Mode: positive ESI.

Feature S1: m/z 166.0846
120.0808 (999, C8H10N+ loss of CH2O2), 103.0539 (278, C8H7+ loss of CH5NO2), 121.0840 (113), 166.0882 (93), 123.0438 (64, C7H7O2+ loss of C2H5N), 91.0544 (55, C7H7+ loss of C2H5NO2)
Likely Phenylalanine, NC(Cc1ccccc1)C(=O)O or a close isomer (C9H11NO2, [M+H]+). Elutes at 9.7 min.
Ranked candidates for C9H11NO2 [M+H]+: Phenylalanine, NC(Cc1ccccc1)C(=O)O 47%; other 53%

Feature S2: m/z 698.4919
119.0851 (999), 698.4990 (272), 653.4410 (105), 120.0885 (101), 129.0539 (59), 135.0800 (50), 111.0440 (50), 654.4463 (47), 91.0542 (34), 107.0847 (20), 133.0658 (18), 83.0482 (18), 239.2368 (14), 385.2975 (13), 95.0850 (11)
Precursor loses C2H7N to 653.4410. By mass alone: 119.0851 C9H11+. No confident formula. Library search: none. Elutes at 18.2 min.

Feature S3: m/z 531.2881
277.1411 (999, C14H22NaO4+), 229.1548 (196, C14H22NaO+), 278.1448 (167), 70.0650 (59), 273.1365 (49), 188.0453 (43), 230.1576 (38)
Ion formula probably C28H44NaO8+. Elutes at 8.3 min.

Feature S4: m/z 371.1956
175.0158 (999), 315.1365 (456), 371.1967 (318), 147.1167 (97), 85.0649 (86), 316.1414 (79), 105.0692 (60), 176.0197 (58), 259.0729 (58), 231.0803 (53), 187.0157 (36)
Precursor loses C4H8 to 315.1365. By mass alone: 147.1167 C11H15+, 105.0692 C8H9+, 85.0649 C5H9O+. Candidate ion formulas, none certain: C19H32O5P+ 0.28. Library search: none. Elutes at 11.3 min.

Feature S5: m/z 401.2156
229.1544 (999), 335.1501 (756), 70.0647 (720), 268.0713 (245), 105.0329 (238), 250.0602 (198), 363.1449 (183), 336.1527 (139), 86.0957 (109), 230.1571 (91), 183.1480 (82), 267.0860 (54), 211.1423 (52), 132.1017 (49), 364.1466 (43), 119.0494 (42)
By mass alone: 86.0957 C5H12N+, 70.0647 C4H8N+. Candidate ion formulas, none certain: C21H29N4O4+ 0.23. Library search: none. Elutes at 10.5 min.

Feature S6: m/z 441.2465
298.1768 (999, C14H24N3O4+), 169.0759 (504, C11H9N2+), 441.2507 (311, C24H33N4O4+ (precursor)), 86.0964 (235, C5H12N+), 170.0834 (217, C11H10N2+•), 299.1795 (195), 144.0809 (166, C10H10N+), 239.1547 (131, C16H19N2+), 183.0931 (93), 171.0887 (61), 125.0347 (61, C5H5N2O2+), 156.0811 (54, C11H10N+), 154.0646 (47, C11H8N+), 181.0955 (45)
Ion C24H33N4O4+, likely [M+H]+ of C24H32N4O4; structure open. Elutes at 9.2 min.

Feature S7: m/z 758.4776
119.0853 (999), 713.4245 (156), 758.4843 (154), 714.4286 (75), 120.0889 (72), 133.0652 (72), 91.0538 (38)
Precursor loses C2H7N to 713.4245. By mass alone: 119.0853 C9H11+. No confident formula. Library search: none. Elutes at 21.6 min.

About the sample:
Instrument: impact
Extract: ethyl acetate
Time: 48 h
Run type: medium control
Medium: LB
Treatment: untreated control
Project: Burkholderia trimethoprim LB
Tags: Burkholderia, Trimethoprim
MassIVE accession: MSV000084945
